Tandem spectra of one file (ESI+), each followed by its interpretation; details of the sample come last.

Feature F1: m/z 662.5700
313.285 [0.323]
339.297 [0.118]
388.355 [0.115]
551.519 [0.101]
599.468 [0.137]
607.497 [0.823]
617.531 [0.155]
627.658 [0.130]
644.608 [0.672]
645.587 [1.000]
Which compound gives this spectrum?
Best ion formula, uncertain: C41H76NO5+. Some main peaks are unassigned, so the spectrum may be mixed. Elutes at 57.8 min.

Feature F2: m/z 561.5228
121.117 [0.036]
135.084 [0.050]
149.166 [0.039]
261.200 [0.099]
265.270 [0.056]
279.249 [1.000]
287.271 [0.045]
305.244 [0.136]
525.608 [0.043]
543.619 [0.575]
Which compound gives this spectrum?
Best ion formula, uncertain: C37H69O3+. This scan alone may not settle the call. Some main peaks are unassigned, so the spectrum may be mixed. Elutes at 57.0 min.

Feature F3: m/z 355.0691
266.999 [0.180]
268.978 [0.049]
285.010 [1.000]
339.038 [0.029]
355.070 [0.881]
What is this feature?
Reads as siloxane background ion. Confidence 0.95. Elutes at 57.4 min.

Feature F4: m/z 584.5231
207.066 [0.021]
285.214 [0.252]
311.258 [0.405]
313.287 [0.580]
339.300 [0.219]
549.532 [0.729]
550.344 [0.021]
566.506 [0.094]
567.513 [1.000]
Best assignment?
Best ion formula, uncertain: C35H70NO5+. Some main peaks are unassigned, so the spectrum may be mixed. Elutes at 57.2 min.

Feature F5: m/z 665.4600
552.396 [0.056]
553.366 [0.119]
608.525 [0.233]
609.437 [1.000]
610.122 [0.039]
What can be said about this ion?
Best ion formula, uncertain: C42H64O4P+. The selected precursor is its M+2 isotope peak. Elutes at 57.5 min.

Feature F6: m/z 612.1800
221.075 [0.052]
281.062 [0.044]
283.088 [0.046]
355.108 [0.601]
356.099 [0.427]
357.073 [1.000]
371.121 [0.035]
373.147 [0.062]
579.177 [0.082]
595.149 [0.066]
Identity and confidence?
Reads as siloxane background ion. This scan alone may not settle the call. Confidence 0.93. Elutes at 57.2 min.

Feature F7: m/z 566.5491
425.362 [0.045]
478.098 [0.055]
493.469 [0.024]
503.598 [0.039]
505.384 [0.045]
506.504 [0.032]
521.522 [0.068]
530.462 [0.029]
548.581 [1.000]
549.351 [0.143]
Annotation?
Best ion formula, uncertain: C36H72NO3+. This scan alone may not settle the call. Some main peaks are unassigned, so the spectrum may be mixed. Elutes at 57.7 min.

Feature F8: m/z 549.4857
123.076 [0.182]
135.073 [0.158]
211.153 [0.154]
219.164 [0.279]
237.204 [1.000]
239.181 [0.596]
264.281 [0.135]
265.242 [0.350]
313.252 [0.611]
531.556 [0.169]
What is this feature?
Composition C35H65O4+; not identified further. This scan alone may not settle the call. Elutes at 57.4 min.

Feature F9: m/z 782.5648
184.020 [0.293]
391.333 [0.027]
392.312 [0.029]
599.582 [0.166]
640.701 [0.042]
641.615 [0.517]
722.705 [0.037]
723.565 [1.000] <C41H81NaO6P+ loss of CHNO2>
724.539 [0.020]
Annotation?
[M+Na]+ of PC 34:1, C42H82NO8P. This scan alone may not settle the call. Confidence 0.90. Elutes at 57.0 min.

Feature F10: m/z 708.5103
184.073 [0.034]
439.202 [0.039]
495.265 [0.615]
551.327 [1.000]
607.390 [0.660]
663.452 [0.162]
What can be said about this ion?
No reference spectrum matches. Tentative formulas, best first: C44H71NO4P+, score 0.13. Neutral losses: C2H7N to 663.452. Elutes at 57.4 min.

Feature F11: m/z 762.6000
184.036 [1.000] <C4H11NO5P+>
185.019 [0.257]
185.996 [0.075] <C6H5NO4P+>
607.355 [0.026]
663.522 [0.230]
719.599 [0.029]
What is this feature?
A weak lead: PC 34:0, C42H84NO8P, [M+H]+. Confidence 0.53. Elutes at 57.8 min.

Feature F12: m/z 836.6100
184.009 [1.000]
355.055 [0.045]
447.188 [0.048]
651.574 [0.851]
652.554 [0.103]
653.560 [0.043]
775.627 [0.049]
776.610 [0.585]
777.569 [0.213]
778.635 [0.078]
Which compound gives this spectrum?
Best ion formula, uncertain: C46H88NNaO8P+. This ion alone may not settle the call. Elutes at 57.8 min.

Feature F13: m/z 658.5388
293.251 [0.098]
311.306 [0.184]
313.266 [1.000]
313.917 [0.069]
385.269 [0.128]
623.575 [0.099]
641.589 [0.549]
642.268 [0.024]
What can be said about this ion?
Composition C41H72NO5+; not identified further. This scan alone may not settle the call. Some main peaks are unassigned, so the spectrum may be mixed. Elutes at 57.0 min.

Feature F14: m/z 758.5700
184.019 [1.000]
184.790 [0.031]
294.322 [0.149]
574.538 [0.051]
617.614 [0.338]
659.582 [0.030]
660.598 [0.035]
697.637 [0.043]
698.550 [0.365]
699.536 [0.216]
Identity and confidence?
Best ion formula, uncertain: C42H81NO8P+. This scan alone may not settle the call. Some main peaks are unassigned, so the spectrum may be mixed. Elutes at 57.2 min.

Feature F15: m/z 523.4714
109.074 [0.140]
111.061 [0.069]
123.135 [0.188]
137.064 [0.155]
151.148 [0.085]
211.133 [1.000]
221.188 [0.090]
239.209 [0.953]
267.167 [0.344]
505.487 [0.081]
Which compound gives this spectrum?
Composition C33H63O4+; not identified further. This scan alone may not settle the call. Elutes at 56.9 min.

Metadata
Source: Mus musculus
Mass spectrometer: LTQ Orbitrap Velos
Sample: time: 2 days; material: lung; method: lipidomics LC-MS/MS positive mode, LTQ Orbitrap Velos
Study: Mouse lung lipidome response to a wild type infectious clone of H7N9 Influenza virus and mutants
